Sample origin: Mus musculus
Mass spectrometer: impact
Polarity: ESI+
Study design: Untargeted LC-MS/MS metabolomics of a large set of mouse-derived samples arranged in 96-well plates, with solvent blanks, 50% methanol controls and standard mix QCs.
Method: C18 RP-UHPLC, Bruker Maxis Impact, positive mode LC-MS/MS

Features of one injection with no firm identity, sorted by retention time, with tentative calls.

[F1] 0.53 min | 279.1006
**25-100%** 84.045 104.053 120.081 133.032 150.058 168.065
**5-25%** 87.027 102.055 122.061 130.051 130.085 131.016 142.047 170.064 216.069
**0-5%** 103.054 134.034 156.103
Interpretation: [M+H]+ of C10H18N2O5S, probably gamma-Glutamylmethionine, CSCCC(NC(=O)CCC(N)C(=O)O)C(=O)O. Class: Carboxylic acids and derivatives.
Assigned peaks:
  m/z 216.069 C9H14NO3S+
  m/z 170.064 C8H12NOS+
  m/z 168.065 C8H10NO3+
  m/z 156.103 C8H14NO2+
  m/z 150.058 C5H12NO2S+ (piece *NC(CCSC)C(=O)O)
  m/z 133.032 C5H9O2S+ (piece *C(CCSC)C(=O)O)
  m/z 131.016 C5H7O2S+
  m/z 130.085 C6H12NO2+
  m/z 130.051 C5H8NO3+ (piece *C(=O)CCC(N)C(=O)O)
  m/z 122.061 C7H8NO+
  m/z 104.053 C4H10NS+
  m/z 103.054 C8H7+
  m/z 102.055 C4H8NO2+ (piece *CCC(N)C(=O)O)
  m/z 87.027 C4H7S+
  m/z 84.045 C4H6NO+
Structure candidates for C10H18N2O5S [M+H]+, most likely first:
  gamma-Glutamylmethionine, CSCCC(NC(=O)CCC(N)C(=O)O)C(=O)O: 77%
  something else: 23%

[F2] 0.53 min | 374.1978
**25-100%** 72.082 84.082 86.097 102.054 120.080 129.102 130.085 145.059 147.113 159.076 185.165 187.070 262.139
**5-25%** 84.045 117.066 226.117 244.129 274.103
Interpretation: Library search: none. No formula scored well. Small ions: 102.054 C4H8NO2+, 86.097 C5H12N+, 84.082 C5H10N+, 84.045 C4H6NO+, 72.082 C4H10N+.

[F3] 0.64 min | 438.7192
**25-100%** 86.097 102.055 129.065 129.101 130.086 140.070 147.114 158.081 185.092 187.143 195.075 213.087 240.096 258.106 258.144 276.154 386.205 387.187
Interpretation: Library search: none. No formula scored well. Small ions: 102.055 C4H8NO2+, 86.097 C5H12N+.

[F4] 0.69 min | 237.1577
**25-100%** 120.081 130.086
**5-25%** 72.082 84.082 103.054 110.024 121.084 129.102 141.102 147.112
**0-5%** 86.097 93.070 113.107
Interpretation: Ion formula probably C13H21N2O2+. A better scan would help confirm this.
Assigned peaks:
  m/z 147.112 C6H15N2O2+
  m/z 141.102 C7H13N2O+
  m/z 130.086 C6H12NO2+
  m/z 113.107 C6H13N2+
  m/z 110.024 C5H4NO2+
  m/z 103.054 C8H7+
  m/z 84.082 C5H10N+
  m/z 72.082 C4H10N+

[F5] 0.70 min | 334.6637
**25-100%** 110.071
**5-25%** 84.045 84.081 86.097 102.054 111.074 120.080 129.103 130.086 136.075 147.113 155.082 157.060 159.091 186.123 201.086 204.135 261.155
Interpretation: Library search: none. No formula scored well. Small ions: 102.054 C4H8NO2+, 86.097 C5H12N+, 84.081 C5H10N+.

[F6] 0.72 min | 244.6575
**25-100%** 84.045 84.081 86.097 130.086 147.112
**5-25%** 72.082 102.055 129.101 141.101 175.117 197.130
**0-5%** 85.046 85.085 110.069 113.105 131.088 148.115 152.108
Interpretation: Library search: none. No formula scored well.

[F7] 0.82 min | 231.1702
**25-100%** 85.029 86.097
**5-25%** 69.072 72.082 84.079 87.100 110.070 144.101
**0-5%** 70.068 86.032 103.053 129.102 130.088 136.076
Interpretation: [M+H]+ of C11H22N2O3; a weak lead is ValylIsoleucine, CCC(C)C(NC(=O)C(N)C(C)C)C(=O)O or something close to it.
Assigned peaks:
  m/z 144.101 C7H14NO2+
  m/z 130.088 C6H12NO2+
  m/z 86.097 C5H12N+
  m/z 85.029 C4H5O2+
  m/z 84.079 C5H10N+
  m/z 72.082 C4H10N+
  m/z 69.072 C5H9+

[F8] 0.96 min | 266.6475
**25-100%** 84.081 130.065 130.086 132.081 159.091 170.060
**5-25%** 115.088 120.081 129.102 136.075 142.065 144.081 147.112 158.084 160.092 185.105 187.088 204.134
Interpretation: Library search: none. No formula scored well.

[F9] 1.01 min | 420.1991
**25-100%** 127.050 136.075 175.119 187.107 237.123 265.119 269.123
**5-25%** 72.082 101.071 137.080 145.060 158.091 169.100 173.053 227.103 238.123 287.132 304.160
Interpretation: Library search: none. Candidate ion formulas, none certain: C17H30N3O9+ (96% of fragment height). Small ions: 101.071 C4H9N2O+, 72.082 C4H10N+.

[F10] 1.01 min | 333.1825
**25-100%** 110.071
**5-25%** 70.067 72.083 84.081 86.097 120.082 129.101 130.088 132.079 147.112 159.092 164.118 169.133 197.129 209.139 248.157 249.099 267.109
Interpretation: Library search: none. No formula scored well. Small ions: 147.112 C6H15N2O2+, 130.088 C6H12NO2+, 86.097 C5H12N+, 84.081 C5H10N+, 70.067 C4H8N+.

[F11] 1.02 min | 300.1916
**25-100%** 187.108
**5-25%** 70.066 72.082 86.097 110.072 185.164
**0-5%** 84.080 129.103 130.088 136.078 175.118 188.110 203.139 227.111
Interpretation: Likely formula C14H25N3O4 ([M+H]+, ion C14H26N3O4+).
Assigned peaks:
  m/z 187.108 C8H15N2O3+
  m/z 185.164 C10H21N2O+
  m/z 110.072 C5H8N3+
  m/z 86.097 C5H12N+
  m/z 72.082 C4H10N+
  m/z 70.066 C4H8N+
Structure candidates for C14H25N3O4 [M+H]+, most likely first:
  Ile-Pro-Ala, CCC(C)C(N)C(=O)N1CCCC1C(=O)NC(C)C(=O)O: 16%
  Leu-Pro-Ala, CC(C)CC(N)C(=O)N1CCCC1C(=O)NC(C)C(=O)O: 11%
  something else: 73%

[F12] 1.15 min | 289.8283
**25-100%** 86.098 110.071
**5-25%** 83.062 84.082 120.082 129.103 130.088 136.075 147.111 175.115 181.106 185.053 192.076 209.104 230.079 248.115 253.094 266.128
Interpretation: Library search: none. No formula scored well. Small ions: 86.098 C5H12N+, 84.082 C5H10N+, 83.062 C4H7N2+.

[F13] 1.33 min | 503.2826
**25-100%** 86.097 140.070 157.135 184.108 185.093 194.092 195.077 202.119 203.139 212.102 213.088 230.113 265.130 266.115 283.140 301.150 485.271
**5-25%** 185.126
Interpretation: Likely formula C21H38N6O8 ([M+H]+, ion C21H39N6O8+). Class: Carboxylic acids and derivatives.
Assigned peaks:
  m/z 485.271 C21H37N6O7+
  m/z 230.113 C9H16N3O4+
  m/z 212.102 C9H14N3O3+
  m/z 203.139 C9H19N2O3+
  m/z 202.119 C8H16N3O3+
  m/z 195.077 C9H11N2O3+
  m/z 194.092 C9H12N3O2+
  m/z 185.093 C8H13N2O3+
  m/z 184.108 C8H14N3O2+
  m/z 157.135 C8H17N2O+
  m/z 140.070 C7H10NO2+
  m/z 86.097 C5H12N+
Structure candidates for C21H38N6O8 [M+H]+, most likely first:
  CC(C)CC(NC(=O)C(C)NC(=O)C(NC(=O)C(N)CCC(N)=O)C(C)O)C(=O)NC(C)C(=O)O (in silico): 13%
  something else: 87%

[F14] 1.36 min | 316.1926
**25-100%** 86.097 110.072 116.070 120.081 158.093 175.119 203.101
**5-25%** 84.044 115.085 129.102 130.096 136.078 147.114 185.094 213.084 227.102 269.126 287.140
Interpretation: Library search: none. No formula scored well. Small ions: 130.096 C5H12N3O+, 116.070 C5H10NO2+, 115.085 C5H11N2O+, 86.097 C5H12N+.

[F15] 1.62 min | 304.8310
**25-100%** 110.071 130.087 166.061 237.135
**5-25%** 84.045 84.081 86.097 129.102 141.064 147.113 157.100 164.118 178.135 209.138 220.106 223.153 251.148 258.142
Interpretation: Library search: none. No formula scored well. Small ions: 86.097 C5H12N+, 84.081 C5H10N+, 84.045 C4H6NO+.

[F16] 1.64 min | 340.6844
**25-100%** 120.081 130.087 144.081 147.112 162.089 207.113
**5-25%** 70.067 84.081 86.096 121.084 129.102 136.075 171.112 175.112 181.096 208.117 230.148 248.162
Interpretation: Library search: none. No formula scored well. Small ions: 86.096 C5H12N+, 84.081 C5H10N+, 70.067 C4H8N+.

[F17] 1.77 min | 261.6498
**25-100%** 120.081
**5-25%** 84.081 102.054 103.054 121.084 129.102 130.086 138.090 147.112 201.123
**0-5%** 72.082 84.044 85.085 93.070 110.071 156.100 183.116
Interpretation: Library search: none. No formula scored well.

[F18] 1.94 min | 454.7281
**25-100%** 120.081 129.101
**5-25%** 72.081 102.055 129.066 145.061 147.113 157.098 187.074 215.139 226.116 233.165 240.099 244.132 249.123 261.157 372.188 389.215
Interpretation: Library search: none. No formula scored well. Small ions: 102.055 C4H8NO2+, 72.081 C4H10N+.

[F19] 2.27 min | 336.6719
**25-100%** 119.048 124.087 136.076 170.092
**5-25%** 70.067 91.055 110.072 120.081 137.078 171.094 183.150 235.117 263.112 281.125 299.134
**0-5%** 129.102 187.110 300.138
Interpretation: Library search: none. No formula scored well. Small ions: 91.055 C7H7+, 70.067 C4H8N+.

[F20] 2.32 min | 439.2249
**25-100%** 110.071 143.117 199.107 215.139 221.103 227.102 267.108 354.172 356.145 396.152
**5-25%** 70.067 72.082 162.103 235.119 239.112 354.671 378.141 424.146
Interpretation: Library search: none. Candidate ion formulas, none certain: C25H31N2O5+ (79% of fragment height). Small ions: 72.082 C4H10N+, 70.067 C4H8N+.

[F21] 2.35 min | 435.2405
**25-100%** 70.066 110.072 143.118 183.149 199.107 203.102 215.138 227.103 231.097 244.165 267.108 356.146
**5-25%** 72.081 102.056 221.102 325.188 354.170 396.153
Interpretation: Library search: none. No formula scored well. Small ions: 102.056 C4H8NO2+, 72.081 C4H10N+, 70.066 C4H8N+.

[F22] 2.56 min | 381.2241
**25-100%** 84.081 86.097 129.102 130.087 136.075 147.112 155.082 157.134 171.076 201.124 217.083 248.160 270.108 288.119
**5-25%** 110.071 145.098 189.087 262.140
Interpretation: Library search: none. Candidate ion formulas, none certain: C16H33N2O8+ (94% of fragment height). Small ions: 86.097 C5H12N+, 84.081 C5H10N+.

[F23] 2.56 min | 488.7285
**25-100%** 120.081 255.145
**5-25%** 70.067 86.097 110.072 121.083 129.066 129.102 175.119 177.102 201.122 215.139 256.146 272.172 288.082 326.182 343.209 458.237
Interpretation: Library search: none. No formula scored well. Small ions: 86.097 C5H12N+, 70.067 C4H8N+.

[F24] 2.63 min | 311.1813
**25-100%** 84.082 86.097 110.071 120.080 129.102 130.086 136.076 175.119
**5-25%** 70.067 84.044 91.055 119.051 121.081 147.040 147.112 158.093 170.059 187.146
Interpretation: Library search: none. Candidate ion formulas, none certain: C12H27N2O7+ (96% of fragment height). Small ions: 86.097 C5H12N+, 84.082 C5H10N+, 70.067 C4H8N+.

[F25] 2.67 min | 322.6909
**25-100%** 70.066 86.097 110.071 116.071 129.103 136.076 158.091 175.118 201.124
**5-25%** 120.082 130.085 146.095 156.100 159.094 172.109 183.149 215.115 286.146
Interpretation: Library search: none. No formula scored well. Small ions: 116.071 C5H10NO2+, 86.097 C5H12N+, 70.066 C4H8N+.
